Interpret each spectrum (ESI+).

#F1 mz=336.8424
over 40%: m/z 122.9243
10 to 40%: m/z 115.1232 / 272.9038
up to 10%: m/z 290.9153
Reads as inorganic or metal-containing ion. Confidence 0.80. RT = 1.2 min

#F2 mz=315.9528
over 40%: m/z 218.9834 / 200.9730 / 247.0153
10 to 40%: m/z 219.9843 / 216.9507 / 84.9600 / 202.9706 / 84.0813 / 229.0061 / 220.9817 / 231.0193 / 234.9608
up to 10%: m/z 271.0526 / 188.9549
Reads as inorganic or metal-containing ion. Confidence 0.65. RT = 1.1 min

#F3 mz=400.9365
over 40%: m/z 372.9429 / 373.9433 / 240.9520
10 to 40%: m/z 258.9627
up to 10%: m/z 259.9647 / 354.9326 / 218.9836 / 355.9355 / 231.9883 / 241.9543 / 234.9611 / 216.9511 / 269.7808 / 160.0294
Reads as inorganic or metal-containing ion. Confidence 0.80. RT = 1.2 min

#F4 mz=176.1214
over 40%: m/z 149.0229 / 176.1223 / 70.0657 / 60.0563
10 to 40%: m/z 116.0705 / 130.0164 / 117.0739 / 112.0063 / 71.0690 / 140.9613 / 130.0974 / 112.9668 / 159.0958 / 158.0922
Precursor loses NH3 to 159.0958. Ion formula C6H15N4O2+; adduct and structure open. What was isolated is the M+1 isotope of that ion. RT = 1.2 min

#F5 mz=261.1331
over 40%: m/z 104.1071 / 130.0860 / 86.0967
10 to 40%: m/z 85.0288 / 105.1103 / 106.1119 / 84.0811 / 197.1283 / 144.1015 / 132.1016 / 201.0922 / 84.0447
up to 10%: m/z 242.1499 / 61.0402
Fragments with one fitting formula: 132.1016 C6H14NO2+, 130.0860 C6H12NO2+, 104.1071 C5H14NO+, 86.0967 C5H12N+, 85.0288 C4H5O2+, 84.0811 C5H10N+, 84.0447 C4H6NO+. Possible markers: 104.1071 (choline), 84.0811 (lysine or pipecolate immonium). Formula candidates: C13H17N4O2+ (72% of fragment height). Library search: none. RT = 1.7 min

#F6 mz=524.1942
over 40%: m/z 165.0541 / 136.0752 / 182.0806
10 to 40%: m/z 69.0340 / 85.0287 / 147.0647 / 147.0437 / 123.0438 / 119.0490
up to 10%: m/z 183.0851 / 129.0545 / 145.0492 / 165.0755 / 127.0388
Formula candidates: C21H34NO14+ (94% of fragment height). If right, neutral C21H30O14, [M+NH4]+. Under C21H34NO14+: fragment formulas: 182.0806 C9H12NO3+, 165.0541 C9H9O3+. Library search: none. RT = 1.6 min

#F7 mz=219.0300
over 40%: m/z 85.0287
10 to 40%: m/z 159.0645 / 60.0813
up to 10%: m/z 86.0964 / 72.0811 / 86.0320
Formula: undetermined. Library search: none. RT = 1.5 min

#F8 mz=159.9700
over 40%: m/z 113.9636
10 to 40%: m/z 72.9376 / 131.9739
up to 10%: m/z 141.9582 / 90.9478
Reads as inorganic or metal-containing ion. Confidence 0.80. RT = 0.4 min

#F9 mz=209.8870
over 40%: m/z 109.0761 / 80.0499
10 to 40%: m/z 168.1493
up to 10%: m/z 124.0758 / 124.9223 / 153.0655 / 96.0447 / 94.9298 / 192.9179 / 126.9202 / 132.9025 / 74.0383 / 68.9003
Formula: undetermined. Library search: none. RT = 1.4 min

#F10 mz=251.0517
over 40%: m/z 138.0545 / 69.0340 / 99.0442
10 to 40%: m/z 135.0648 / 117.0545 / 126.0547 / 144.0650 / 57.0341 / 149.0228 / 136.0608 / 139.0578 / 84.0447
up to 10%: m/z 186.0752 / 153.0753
Fragments with one fitting formula: 144.0650 C6H10NO3+, 117.0545 C5H9O3+, 99.0442 C5H7O2+, 69.0340 C4H5O+. Formula: undetermined. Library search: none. RT = 2.0 min

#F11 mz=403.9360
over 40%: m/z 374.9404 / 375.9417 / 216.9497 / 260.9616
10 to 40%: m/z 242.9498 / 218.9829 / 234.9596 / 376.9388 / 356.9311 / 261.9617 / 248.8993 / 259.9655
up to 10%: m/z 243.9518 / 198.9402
Reads as inorganic or metal-containing ion. Confidence 0.80. RT = 1.1 min

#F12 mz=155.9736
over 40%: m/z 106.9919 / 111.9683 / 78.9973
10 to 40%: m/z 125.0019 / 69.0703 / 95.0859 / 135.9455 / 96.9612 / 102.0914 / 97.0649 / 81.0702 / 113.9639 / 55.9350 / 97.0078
Precursor loses C2H2O to 113.9639. Formula: undetermined. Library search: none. RT = 0.0 min

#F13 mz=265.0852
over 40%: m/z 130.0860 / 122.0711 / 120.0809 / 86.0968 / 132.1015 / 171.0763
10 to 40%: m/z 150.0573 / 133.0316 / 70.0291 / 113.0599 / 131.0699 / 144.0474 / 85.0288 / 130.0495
Fragments with one fitting formula: 171.0763 C7H11N2O3+, 131.0699 C6H11O3+, 130.0860 C6H12NO2+, 122.0711 C6H8N3+, 120.0809 C8H10N+, 113.0599 C6H9O2+, 86.0968 C5H12N+, 70.0291 C3H4NO+. Possible markers: 120.0809 (phenylalanine immonium), 86.0968 (leucine or isoleucine immonium). Formula: undetermined. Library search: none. RT = 2.0 min

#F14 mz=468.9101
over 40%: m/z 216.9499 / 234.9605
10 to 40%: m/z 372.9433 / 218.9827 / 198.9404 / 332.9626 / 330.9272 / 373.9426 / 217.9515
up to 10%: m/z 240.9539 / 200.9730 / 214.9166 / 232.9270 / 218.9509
Reads as inorganic or metal-containing ion. Confidence 0.65. RT = 1.1 min

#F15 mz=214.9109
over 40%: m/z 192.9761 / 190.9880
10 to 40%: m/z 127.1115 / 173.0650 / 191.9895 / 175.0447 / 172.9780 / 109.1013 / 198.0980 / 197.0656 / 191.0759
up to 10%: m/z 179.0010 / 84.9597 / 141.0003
Formula: undetermined. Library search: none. RT = 1.1 min

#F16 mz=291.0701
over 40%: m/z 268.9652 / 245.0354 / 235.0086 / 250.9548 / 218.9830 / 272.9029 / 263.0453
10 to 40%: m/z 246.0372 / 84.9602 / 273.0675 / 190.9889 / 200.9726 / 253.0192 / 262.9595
Precursor loses C4H8 to 235.0086. Formula: undetermined. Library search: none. RT = 1.1 min

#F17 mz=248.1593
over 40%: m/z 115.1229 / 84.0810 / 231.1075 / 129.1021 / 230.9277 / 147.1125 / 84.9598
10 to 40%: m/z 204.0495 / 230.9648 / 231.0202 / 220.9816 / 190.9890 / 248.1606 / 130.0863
Fragments with one fitting formula: 147.1125 C6H15N2O2+, 130.0863 C6H12NO2+, 129.1021 C6H13N2O+, 115.1229 C6H15N2+, 84.0810 C5H10N+. Possible markers: 84.0810 (lysine or pipecolate immonium). Formula: undetermined. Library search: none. RT = 1.2 min

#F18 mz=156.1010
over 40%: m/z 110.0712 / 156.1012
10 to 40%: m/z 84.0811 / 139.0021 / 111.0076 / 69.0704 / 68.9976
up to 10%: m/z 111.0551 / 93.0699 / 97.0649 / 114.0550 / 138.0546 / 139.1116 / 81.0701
Best ion formula, uncertain: C8H14NO2+. RT = 1.8 min

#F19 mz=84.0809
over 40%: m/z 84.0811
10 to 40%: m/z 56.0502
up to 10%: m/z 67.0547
Precursor loses NH3 to 67.0547, C2H4 to 56.0502. Ion C5H10N+, likely [M+H]+ of C5H9N; structure open. Confidence 0.74. RT = 1.5 min.
Candidates for C5H11NO [M+H-H2O]+, with the chance of each: Prolinol, OCC1CCCN1 (18%) | other (82%)

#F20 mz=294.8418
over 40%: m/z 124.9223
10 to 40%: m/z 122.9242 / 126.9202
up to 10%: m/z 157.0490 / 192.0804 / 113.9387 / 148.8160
Reads as inorganic or metal-containing ion. Confidence 0.80. RT = 1.3 min

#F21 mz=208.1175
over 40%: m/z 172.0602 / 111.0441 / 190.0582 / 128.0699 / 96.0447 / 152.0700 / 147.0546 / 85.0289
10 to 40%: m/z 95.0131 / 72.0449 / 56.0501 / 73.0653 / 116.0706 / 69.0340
Best ion formula, uncertain: C8H18NO5+. Confidence 0.86. RT = 1.6 min.
Candidates for C8H17NO5 [M+H]+, with the chance of each: Miglitol, OCCN1CC(O)C(O)C(O)C1CO (22%) | 3-amino-6-(hydroxymethyl)-4,5-dimethoxyoxan-2-ol, COC1C(CO)OC(O)C(N)C1OC (7%) | 2-(2-aminoethyl)-6-(hydroxymethyl)oxane-3,4,5-triol, NCCC1OC(CO)C(O)C(O)C1O (4%) | O=C(O)C(CO)NCCCOCCO (in silico) (3%) | other (64%)

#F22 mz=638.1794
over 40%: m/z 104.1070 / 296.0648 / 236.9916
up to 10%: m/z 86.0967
Fragments with one fitting formula: 104.1070 C5H14NO+, 86.0967 C5H12N+. Possible markers: 104.1070 (choline). Formula candidates: C23H38NNaO16P+ (92% of fragment height). If right, neutral C23H38NO16P, [M+Na]+. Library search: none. RT = 1.5 min

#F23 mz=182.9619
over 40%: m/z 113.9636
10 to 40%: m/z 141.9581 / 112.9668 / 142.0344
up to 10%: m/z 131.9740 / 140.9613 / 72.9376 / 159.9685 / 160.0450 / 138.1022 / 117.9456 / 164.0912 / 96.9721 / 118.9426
Reads as inorganic or metal-containing ion. Confidence 0.80. RT = 1.2 min

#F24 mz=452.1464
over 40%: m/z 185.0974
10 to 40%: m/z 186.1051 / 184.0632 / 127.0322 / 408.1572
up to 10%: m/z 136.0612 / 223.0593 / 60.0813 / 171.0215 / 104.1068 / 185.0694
Precursor loses CO2 to 408.1572. Fragments with one fitting formula: 104.1068 C5H14NO+, 60.0813 C3H10N+. Formula: undetermined. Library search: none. RT = 1.9 min

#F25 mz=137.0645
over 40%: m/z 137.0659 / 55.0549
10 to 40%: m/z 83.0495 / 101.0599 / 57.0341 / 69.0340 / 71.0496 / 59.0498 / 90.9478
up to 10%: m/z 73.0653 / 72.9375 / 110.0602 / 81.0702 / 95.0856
Fragments with one fitting formula: 73.0653 C4H9O+, 59.0498 C3H7O+. Formula: undetermined. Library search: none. RT = 1.6 min

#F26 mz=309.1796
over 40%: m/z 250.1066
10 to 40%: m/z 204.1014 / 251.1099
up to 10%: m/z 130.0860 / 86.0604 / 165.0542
Precursor loses C3H9N to 250.1066. Assigned ions: 250.1066 C13H16NO4+, 204.1014 C12H14NO2+, 130.0860 C6H12NO2+, 86.0604 C4H8NO+. Ion C16H25N2O4+, likely [M]+ of C16H25N2O4; structure open. Confidence 0.72. RT = 1.6 min.
Candidates for C16H25N2O4 [M]+, with the chance of each: C[N+](C)(C)CCCC(=O)NC(Cc1ccc(O)cc1)C(=O)O (in silico) (12%) | C[N+](C)(C)CC(O)CC(=O)NC(Cc1ccccc1)C(=O)O (in silico) (10%) | other (78%)

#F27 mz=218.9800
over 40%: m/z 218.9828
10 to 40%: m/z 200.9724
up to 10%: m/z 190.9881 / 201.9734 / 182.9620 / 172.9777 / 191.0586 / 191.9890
Best ion formula, uncertain: C7H4N2NaO3S+. Confidence 0.83. RT = 1.2 min

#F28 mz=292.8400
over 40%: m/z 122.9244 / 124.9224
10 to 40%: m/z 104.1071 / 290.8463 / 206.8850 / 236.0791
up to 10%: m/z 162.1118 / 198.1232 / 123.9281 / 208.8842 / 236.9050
Reads as inorganic or metal-containing ion. Confidence 0.80. RT = 1.4 min

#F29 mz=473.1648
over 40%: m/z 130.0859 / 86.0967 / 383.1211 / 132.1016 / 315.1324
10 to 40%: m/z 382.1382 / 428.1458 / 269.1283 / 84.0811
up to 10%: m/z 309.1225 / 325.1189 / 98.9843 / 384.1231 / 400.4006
Precursor loses CH3NO to 428.1458. Fragments with one fitting formula: 132.1016 C6H14NO2+, 130.0859 C6H12NO2+, 86.0967 C5H12N+, 84.0811 C5H10N+. Possible markers: 86.0967 (leucine or isoleucine immonium). Formula candidates: C22H25N4O8+ (87% of fragment height). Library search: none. RT = 2.0 min

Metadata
Listed for the study as a whole: Bacteria, Fungi
MS platform: Q Exactive Plus
Material: building material coupon swab
Setting: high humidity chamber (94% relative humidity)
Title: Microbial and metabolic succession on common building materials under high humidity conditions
